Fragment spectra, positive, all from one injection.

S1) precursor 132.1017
* 58.064 ; intensité 487 "C3H8N+ dimethyliminium"
* 59.074 ; intensité 383
* 60.081 ; intensité 234 "C3H10N+ protonated trimethylamine"
* 73.029 ; intensité 285 "C3H5O2+ loss of C3H9N"
* 74.059 ; intensité 47 "C3H8NO+ loss of C3H6O"
* 105.066 ; intensité 37
* 107.004 ; intensité 30
* 107.046 ; intensité 74
* 108.114 ; intensité 33
* 116.068 ; intensité 22
* 117.076 ; intensité 64
* 132.101 ; intensité 999 "precursor"
Call: Likely Beta-alanine betaine, C[N+](C)(C)CCC(=O)[O-] or a close isomer (C6H13NO2, [M+H]+). Confidence 0.75. It comes off at 1.6 min.
Possible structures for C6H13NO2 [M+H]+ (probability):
75% Beta-alanine betaine, C[N+](C)(C)CCC(=O)[O-]
25% other

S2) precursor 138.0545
* 51.023 ; intensité 459 "C4H3+ loss of C3H5NO2"
* 51.939 ; intensité 121
* 52.031 ; intensité 297
* 53.038 ; intensité 146 "C4H5+ loss of C3H3NO2"
* 55.935 ; intensité 999
* 60.987 ; intensité 105
* 65.039 ; intensité 759 "C5H5+ loss of C2H3NO2"
* 66.035 ; intensité 419 "C4H4N+ loss of C3H4O2"
* 67.043 ; intensité 290
* 67.053 ; intensité 155
* 68.052 ; intensité 118
* 78.032 ; intensité 277 "C5H4N+ loss of C2H4O2"
* 79.041 ; intensité 387
* 80.047 ; intensité 224
* 81.937 ; intensité 345
* 92.049 ; intensité 222 "C6H6N+ loss of CH2O2"
* 93.056 ; intensité 246
* 94.064 ; intensité 384 "C6H8N+ loss of CO2"
Call: Composition C7H8NO2+; not identified further. Confidence 1.00. It comes off at 1.2 min.

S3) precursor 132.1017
* 58.066 ; intensité 886 "C3H8N+ dimethyliminium"
* 59.073 ; intensité 999
* 60.081 ; intensité 319 "C3H10N+ protonated trimethylamine"
* 71.928 ; intensité 36
* 72.077 ; intensité 51
* 73.028 ; intensité 252 "C3H5O2+ loss of C3H9N"
* 79.052 ; intensité 31
* 103.057 ; intensité 47
* 107.051 ; intensité 77
* 132.102 ; intensité 918 "precursor"
Call: Likely Beta-alanine betaine, C[N+](C)(C)CCC(=O)[O-] or a close isomer (C6H13NO2, [M+H]+). Confidence 0.76. It comes off at 1.6 min.
Possible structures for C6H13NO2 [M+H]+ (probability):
76% Beta-alanine betaine, C[N+](C)(C)CCC(=O)[O-]
24% other

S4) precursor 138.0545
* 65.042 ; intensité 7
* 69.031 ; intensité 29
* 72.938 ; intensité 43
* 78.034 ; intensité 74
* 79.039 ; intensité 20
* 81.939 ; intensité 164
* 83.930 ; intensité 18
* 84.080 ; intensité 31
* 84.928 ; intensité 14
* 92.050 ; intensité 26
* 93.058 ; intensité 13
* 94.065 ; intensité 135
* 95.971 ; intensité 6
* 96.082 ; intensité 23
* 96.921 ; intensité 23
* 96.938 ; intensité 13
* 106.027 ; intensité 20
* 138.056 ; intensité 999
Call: Best ion formula, uncertain: C7H8NO2+. It comes off at 1.6 min.

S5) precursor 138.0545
* 52.031 ; intensité 570
* 52.949 ; intensité 136
* 53.039 ; intensité 566 "C4H5+ loss of C3H3NO2"
* 55.935 ; intensité 999
* 56.933 ; intensité 106
* 57.933 ; intensité 149
* 60.987 ; intensité 85
* 65.040 ; intensité 634 "C5H5+ loss of C2H3NO2"
* 66.036 ; intensité 427
* 67.040 ; intensité 173
* 72.940 ; intensité 83
* 78.034 ; intensité 491 "C5H4N+ loss of C2H4O2"
* 79.042 ; intensité 389
* 80.045 ; intensité 152
* 81.936 ; intensité 205
* 92.048 ; intensité 457 "C6H6N+ loss of CH2O2"
* 93.058 ; intensité 182
* 94.065 ; intensité 738 "C6H8N+ loss of CO2"
Call: Composition C7H8NO2+; not identified further. Confidence 1.00. It comes off at 1.6 min.

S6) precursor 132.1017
* 58.065 ; intensité 999 "C3H8N+ dimethyliminium"
* 59.073 ; intensité 564
* 60.080 ; intensité 159 "C3H10N+ protonated trimethylamine"
* 73.028 ; intensité 225 "C3H5O2+ loss of C3H9N"
* 79.942 ; intensité 35
* 88.010 ; intensité 33
* 104.107 ; intensité 35
* 107.049 ; intensité 63
* 120.039 ; intensité 38
* 132.101 ; intensité 841 "precursor"
Call: Likely Beta-alanine betaine, C[N+](C)(C)CCC(=O)[O-] or a close isomer (C6H13NO2, [M+H]+). Confidence 0.76. It comes off at 1.5 min.
Possible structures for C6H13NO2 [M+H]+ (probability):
76% Beta-alanine betaine, C[N+](C)(C)CCC(=O)[O-]
24% other

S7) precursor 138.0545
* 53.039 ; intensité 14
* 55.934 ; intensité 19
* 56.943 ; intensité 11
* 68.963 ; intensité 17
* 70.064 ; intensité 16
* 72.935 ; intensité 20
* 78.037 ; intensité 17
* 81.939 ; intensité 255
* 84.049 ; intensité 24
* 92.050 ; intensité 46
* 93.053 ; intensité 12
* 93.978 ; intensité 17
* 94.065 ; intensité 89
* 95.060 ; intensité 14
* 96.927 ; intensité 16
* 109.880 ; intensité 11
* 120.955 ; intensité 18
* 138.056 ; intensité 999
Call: Composition C7H8NO2+; not identified further. A better scan would help confirm this. It comes off at 1.3 min.

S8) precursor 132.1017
* 55.054 ; intensité 72 "C4H7+ loss of C2H7NO2"
* 56.050 ; intensité 88 "C3H6N+ loss of C3H8O2"
* 58.065 ; intensité 788 "C3H8N+ dimethyliminium"
* 59.073 ; intensité 722
* 60.081 ; intensité 229 "C3H10N+ protonated trimethylamine"
* 62.928 ; intensité 45
* 72.939 ; intensité 34
* 73.029 ; intensité 315 "C3H5O2+ loss of C3H9N"
* 79.945 ; intensité 36
* 92.903 ; intensité 56
* 104.105 ; intensité 42 "C5H14NO+ loss of CO"
* 106.065 ; intensité 35
* 107.051 ; intensité 37
* 132.102 ; intensité 999 "precursor"
Call: Likely Beta-alanine betaine, C[N+](C)(C)CCC(=O)[O-] or a close isomer (C6H13NO2, [M+H]+). Confidence 0.75. It comes off at 1.5 min.
Possible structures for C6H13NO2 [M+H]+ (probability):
75% Beta-alanine betaine, C[N+](C)(C)CCC(=O)[O-]
25% other

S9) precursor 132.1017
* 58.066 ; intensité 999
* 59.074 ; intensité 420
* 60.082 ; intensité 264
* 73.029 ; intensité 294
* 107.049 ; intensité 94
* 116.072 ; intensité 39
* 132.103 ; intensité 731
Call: Ranked ion formulas (unconfirmed): C6H14NO2+, score 0.67. Under C6H14NO2+: peaks explained: 73.029 C3H5O2+, 60.082 C3H10N+, 58.066 C3H8N+. Neutral losses: C3H9N to 73.029. It comes off at 1.2 min.

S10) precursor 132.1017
* 55.020 ; intensité 40
* 56.945 ; intensité 38
* 58.066 ; intensité 851 "C3H8N+ dimethyliminium"
* 59.073 ; intensité 999
* 60.079 ; intensité 189
* 73.028 ; intensité 200 "C3H5O2+ loss of C3H9N"
* 77.038 ; intensité 34
* 79.941 ; intensité 35
* 90.908 ; intensité 33
* 132.103 ; intensité 787 "precursor"
Call: Likely Beta-alanine betaine, C[N+](C)(C)CCC(=O)[O-] or a close isomer (C6H13NO2, [M+H]+). Confidence 0.76. It comes off at 1.5 min.
Possible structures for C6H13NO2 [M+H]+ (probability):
76% Beta-alanine betaine, C[N+](C)(C)CCC(=O)[O-]
24% other

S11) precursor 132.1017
* 58.064 ; intensité 999 "C3H8N+ dimethyliminium"
* 59.072 ; intensité 699
* 60.082 ; intensité 98 "C3H10N+ protonated trimethylamine"
* 67.042 ; intensité 31
* 72.082 ; intensité 35
* 73.028 ; intensité 334 "C3H5O2+ loss of C3H9N"
* 77.035 ; intensité 48
* 119.031 ; intensité 45
* 132.103 ; intensité 966 "precursor"
Call: Likely Beta-alanine betaine, C[N+](C)(C)CCC(=O)[O-] or a close isomer (C6H13NO2, [M+H]+). Likely class: Organonitrogen compounds. Confidence 0.76. It comes off at 1.4 min.
Possible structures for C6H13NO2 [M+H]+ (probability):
76% Beta-alanine betaine, C[N+](C)(C)CCC(=O)[O-]
24% other

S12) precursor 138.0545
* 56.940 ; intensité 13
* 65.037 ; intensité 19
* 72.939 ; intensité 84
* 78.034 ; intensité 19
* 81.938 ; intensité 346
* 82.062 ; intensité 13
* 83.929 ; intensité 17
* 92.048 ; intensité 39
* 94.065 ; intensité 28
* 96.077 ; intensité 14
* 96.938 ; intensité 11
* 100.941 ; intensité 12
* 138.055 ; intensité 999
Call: Composition C7H8NO2+; not identified further. A better scan would help confirm this. It comes off at 1.3 min.

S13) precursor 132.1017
* 56.942 ; intensité 31
* 58.065 ; intensité 999 "C3H8N+ dimethyliminium"
* 59.073 ; intensité 558
* 60.080 ; intensité 146 "C3H10N+ protonated trimethylamine"
* 73.029 ; intensité 263 "C3H5O2+ loss of C3H9N"
* 79.942 ; intensité 33
* 107.049 ; intensité 56
* 116.072 ; intensité 49 "C5H10NO2+ loss of CH4"
* 117.074 ; intensité 37
* 119.913 ; intensité 43
* 132.101 ; intensité 692 "precursor"
Call: Likely Beta-alanine betaine, C[N+](C)(C)CCC(=O)[O-] or a close isomer (C6H13NO2, [M+H]+). Confidence 0.76. It comes off at 1.3 min.
Possible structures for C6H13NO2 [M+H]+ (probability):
76% Beta-alanine betaine, C[N+](C)(C)CCC(=O)[O-]
24% other

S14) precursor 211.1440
* 51.941 ; intensité 100
* 55.017 ; intensité 37
* 55.053 ; intensité 164 "C4H7+"
* 57.019 ; intensité 143
* 58.030 ; intensité 73 "C2H4NO+"
* 70.065 ; intensité 999 "C4H8N+"
* 83.069 ; intensité 50
* 86.097 ; intensité 164 "C5H12N+"
* 87.024 ; intensité 35
* 96.929 ; intensité 38
* 98.059 ; intensité 297 "C5H8NO+"
* 110.089 ; intensité 37
* 112.031 ; intensité 49
* 127.887 ; intensité 35
* 137.067 ; intensité 49
* 139.131 ; intensité 42
* 153.062 ; intensité 49
* 154.071 ; intensité 57
Call: Ion C11H19N2O2+, likely [M+H]+ of C11H18N2O2; structure open. Confidence 0.89. It comes off at 1.5 min.
Possible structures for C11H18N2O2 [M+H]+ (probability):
10% Cyclo(proline-leucine), CC(C)CC1NC(=O)C2CCCN2C1=O
90% other

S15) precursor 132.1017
* 58.065 ; intensité 999 "C3H8N+ dimethyliminium"
* 59.073 ; intensité 962
* 60.080 ; intensité 307 "C3H10N+ protonated trimethylamine"
* 73.028 ; intensité 365 "C3H5O2+ loss of C3H9N"
* 74.027 ; intensité 43
* 77.036 ; intensité 64
* 79.024 ; intensité 43
* 79.941 ; intensité 39
* 90.904 ; intensité 52
* 103.891 ; intensité 44
* 107.046 ; intensité 48
* 132.103 ; intensité 853 "precursor"
Call: Likely Beta-alanine betaine, C[N+](C)(C)CCC(=O)[O-] or a close isomer (C6H13NO2, [M+H]+). Confidence 0.76. It comes off at 1.4 min.
Possible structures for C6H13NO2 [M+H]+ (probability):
76% Beta-alanine betaine, C[N+](C)(C)CCC(=O)[O-]
24% other

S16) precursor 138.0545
* 51.022 ; intensité 165 "C4H3+ loss of C3H5NO2"
* 52.031 ; intensité 507
* 53.040 ; intensité 629 "C4H5+ loss of C3H3NO2"
* 54.038 ; intensité 99
* 55.935 ; intensité 999
* 60.986 ; intensité 235
* 65.038 ; intensité 643 "C5H5+ loss of C2H3NO2"
* 66.035 ; intensité 320 "C4H4N+ loss of C3H4O2"
* 66.046 ; intensité 281
* 77.029 ; intensité 138
* 78.035 ; intensité 488 "C5H4N+ loss of C2H4O2"
* 79.041 ; intensité 482
* 80.048 ; intensité 267 "C5H6N+ loss of C2H2O2"
* 81.940 ; intensité 133
* 91.041 ; intensité 67
* 92.050 ; intensité 337 "C6H6N+ loss of CH2O2"
* 93.058 ; intensité 286
* 94.066 ; intensité 259 "C6H8N+ loss of CO2"
Call: Composition C7H8NO2+; not identified further. Confidence 1.00. It comes off at 1.2 min.

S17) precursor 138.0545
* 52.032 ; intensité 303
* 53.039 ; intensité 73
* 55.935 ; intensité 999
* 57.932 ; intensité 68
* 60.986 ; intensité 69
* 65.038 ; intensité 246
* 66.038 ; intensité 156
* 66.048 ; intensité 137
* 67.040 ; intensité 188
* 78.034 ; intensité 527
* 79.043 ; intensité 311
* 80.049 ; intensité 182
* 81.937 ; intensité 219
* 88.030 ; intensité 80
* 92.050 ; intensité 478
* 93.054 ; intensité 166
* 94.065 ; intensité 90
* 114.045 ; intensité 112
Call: Composition C7H8NO2+; not identified further. Much of the strong signal is not assigned to this ion. It comes off at 1.3 min.

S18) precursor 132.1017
* 58.066 ; intensité 846 "C3H8N+ dimethyliminium"
* 59.074 ; intensité 674
* 60.082 ; intensité 215 "C3H10N+ protonated trimethylamine"
* 73.029 ; intensité 310 "C3H5O2+ loss of C3H9N"
* 74.061 ; intensité 36 "C3H8NO+ loss of C3H6O"
* 75.032 ; intensité 31
* 79.949 ; intensité 40
* 93.057 ; intensité 51
* 105.070 ; intensité 28
* 117.079 ; intensité 44
* 132.102 ; intensité 999 "precursor"
Call: Likely Beta-alanine betaine, C[N+](C)(C)CCC(=O)[O-] or a close isomer (C6H13NO2, [M+H]+). Likely class: Organonitrogen compounds. Confidence 0.76. It comes off at 1.7 min.
Possible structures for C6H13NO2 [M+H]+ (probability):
76% Beta-alanine betaine, C[N+](C)(C)CCC(=O)[O-]
24% other

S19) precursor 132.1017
* 50.015 ; intensité 72
* 55.017 ; intensité 92 "C3H3O+ loss of C3H11NO"
* 58.066 ; intensité 999 "C3H8N+ dimethyliminium"
* 59.074 ; intensité 968
* 60.080 ; intensité 293
* 61.084 ; intensité 44
* 73.032 ; intensité 184
* 73.082 ; intensité 45
* 74.033 ; intensité 40
* 107.052 ; intensité 65
* 116.068 ; intensité 64
* 119.033 ; intensité 41
* 132.102 ; intensité 883 "precursor"
Call: Likely Beta-alanine betaine, C[N+](C)(C)CCC(=O)[O-] or a close isomer (C6H13NO2, [M+H]+). Confidence 0.75. It comes off at 1.3 min.
Possible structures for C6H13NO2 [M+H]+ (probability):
75% Beta-alanine betaine, C[N+](C)(C)CCC(=O)[O-]
25% other

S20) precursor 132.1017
* 58.065 ; intensité 999 "C3H8N+ dimethyliminium"
* 59.073 ; intensité 941
* 60.070 ; intensité 51
* 60.082 ; intensité 349 "C3H10N+ protonated trimethylamine"
* 61.084 ; intensité 45
* 73.028 ; intensité 148 "C3H5O2+ loss of C3H9N"
* 74.062 ; intensité 43
* 77.045 ; intensité 81
* 90.954 ; intensité 50
* 107.046 ; intensité 33
* 116.069 ; intensité 47
* 132.103 ; intensité 839 "precursor"
Call: Likely Beta-alanine betaine, C[N+](C)(C)CCC(=O)[O-] or a close isomer (C6H13NO2, [M+H]+). Confidence 0.75. It comes off at 1.2 min.
Possible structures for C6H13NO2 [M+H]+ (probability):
75% Beta-alanine betaine, C[N+](C)(C)CCC(=O)[O-]
25% other

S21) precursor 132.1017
* 58.065 ; intensité 999 "C3H8N+ dimethyliminium"
* 59.073 ; intensité 619
* 60.080 ; intensité 229 "C3H10N+ protonated trimethylamine"
* 73.028 ; intensité 347 "C3H5O2+ loss of C3H9N"
* 132.101 ; intensité 739 "precursor"
Call: Likely Beta-alanine betaine, C[N+](C)(C)CCC(=O)[O-] or a close isomer (C6H13NO2, [M+H]+). Likely class: Organonitrogen compounds. Confidence 0.76. It comes off at 1.4 min.
Possible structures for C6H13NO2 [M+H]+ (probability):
76% Beta-alanine betaine, C[N+](C)(C)CCC(=O)[O-]
24% other

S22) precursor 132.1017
* 58.066 ; intensité 999 "C3H8N+ dimethyliminium"
* 59.073 ; intensité 518
* 60.082 ; intensité 240 "C3H10N+ protonated trimethylamine"
* 73.028 ; intensité 236 "C3H5O2+ loss of C3H9N"
* 79.943 ; intensité 33
* 102.951 ; intensité 35
* 106.065 ; intensité 89
* 132.103 ; intensité 843 "precursor"
Call: Likely Beta-alanine betaine, C[N+](C)(C)CCC(=O)[O-] or a close isomer (C6H13NO2, [M+H]+). Confidence 0.76. It comes off at 1.2 min.
Possible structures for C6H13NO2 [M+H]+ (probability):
76% Beta-alanine betaine, C[N+](C)(C)CCC(=O)[O-]
24% other

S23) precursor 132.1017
* 58.065 ; intensité 999 "C3H8N+ dimethyliminium"
* 59.072 ; intensité 710
* 60.081 ; intensité 243 "C3H10N+ protonated trimethylamine"
* 73.030 ; intensité 269 "C3H5O2+ loss of C3H9N"
* 90.905 ; intensité 36
* 132.101 ; intensité 689 "precursor"
Call: Likely Beta-alanine betaine, C[N+](C)(C)CCC(=O)[O-] or a close isomer (C6H13NO2, [M+H]+). Confidence 0.76. It comes off at 1.5 min.
Possible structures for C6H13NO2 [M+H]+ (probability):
76% Beta-alanine betaine, C[N+](C)(C)CCC(=O)[O-]
24% other

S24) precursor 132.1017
* 58.065 ; intensité 999 "C3H8N+ dimethyliminium"
* 59.074 ; intensité 639
* 60.082 ; intensité 380 "C3H10N+ protonated trimethylamine"
* 60.993 ; intensité 47
* 69.073 ; intensité 72
* 73.028 ; intensité 542 "C3H5O2+ loss of C3H9N"
* 103.055 ; intensité 55
* 107.051 ; intensité 61
* 132.101 ; intensité 853 "precursor"
Call: Likely Beta-alanine betaine, C[N+](C)(C)CCC(=O)[O-] or a close isomer (C6H13NO2, [M+H]+). Confidence 0.76. It comes off at 1.6 min.
Possible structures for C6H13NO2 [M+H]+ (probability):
76% Beta-alanine betaine, C[N+](C)(C)CCC(=O)[O-]
24% other

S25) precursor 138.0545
* 51.023 ; intensité 409 "C4H3+ loss of C3H5NO2"
* 52.030 ; intensité 534
* 53.038 ; intensité 637 "C4H5+ loss of C3H3NO2"
* 55.934 ; intensité 999
* 56.940 ; intensité 69
* 65.038 ; intensité 273 "C5H5+ loss of C2H3NO2"
* 66.038 ; intensité 243
* 67.042 ; intensité 111
* 67.056 ; intensité 200 "C5H7+ loss of C2HNO2"
* 78.034 ; intensité 420 "C5H4N+ loss of C2H4O2"
* 79.041 ; intensité 258
* 80.991 ; intensité 97
* 81.938 ; intensité 452
* 82.937 ; intensité 121
* 92.049 ; intensité 653 "C6H6N+ loss of CH2O2"
* 93.059 ; intensité 326
* 94.066 ; intensité 216 "C6H8N+ loss of CO2"
* 106.948 ; intensité 150
Call: Composition C7H8NO2+; not identified further. Confidence 1.00. It comes off at 1.2 min.

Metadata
MS platform: 6545 Quadrupole Time-of-Flight (Agilent)
Study design: Comparative GNPS molecular networking of extracts from many co-isolated fish gut-derived fungi guided discovery of scopularide lipodepsipeptides. This dataset includes extracts of Scopulariopsis sp. CMB-F115 and medium blanks.
Preparation in this study: Fungi grown on solid agar plates, extracted with EtOAc, analysed by LC-MS on an Agilent 6545 Q-TOF in positive mode.
Run type: medium control
Medium: YES agar
Dataset: CMB-F115 Scopulariopsis Lipodepsipeptides
MassIVE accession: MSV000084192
